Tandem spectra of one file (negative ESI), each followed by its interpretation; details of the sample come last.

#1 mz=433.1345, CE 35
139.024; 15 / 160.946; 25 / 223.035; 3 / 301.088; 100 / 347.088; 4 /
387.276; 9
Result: Tentative composition C18H25O12-. This scan alone may not settle the call. Some main peaks are unassigned, so the spectrum may be mixed. Retention 29.0 min.

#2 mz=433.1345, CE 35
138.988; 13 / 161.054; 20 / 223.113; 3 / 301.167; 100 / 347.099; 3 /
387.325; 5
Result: Tentative composition C18H25O12-. This scan alone may not settle the call. Retention 29.1 min.
Chance of each structure for C17H24O10 [M+HCOO]-: Verbenalin, COC(=O)C1=COC(OC2OC(CO)C(O)C(O)C2O)C2C(C)CC(=O)C12, p=0.05; Geniposide, COC(=O)C1=COC(OC2OC(CO)C(O)C(O)C2O)C2C(CO)=CCC12, p=0.05; other, p=0.90

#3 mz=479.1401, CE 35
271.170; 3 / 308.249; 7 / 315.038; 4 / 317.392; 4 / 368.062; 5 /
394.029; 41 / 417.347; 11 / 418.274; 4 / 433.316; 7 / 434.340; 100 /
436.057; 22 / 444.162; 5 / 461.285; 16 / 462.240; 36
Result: Tentative composition C19H27O14-. Another ion of the same compound would help confirm this. Some main peaks are unassigned, so the spectrum may be mixed. Retention 29.1 min.

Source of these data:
Listed for the study as a whole: Petroselinum crispum, blank sample
Acquired on: LTQ-FT (Thermo Fisher Scientific)
Sample metadata: tissue: root; organism: Petroselinum crispum; treatment: cultivation shelf grown, 34S labeled
Study: LC-MS analysis of parsley
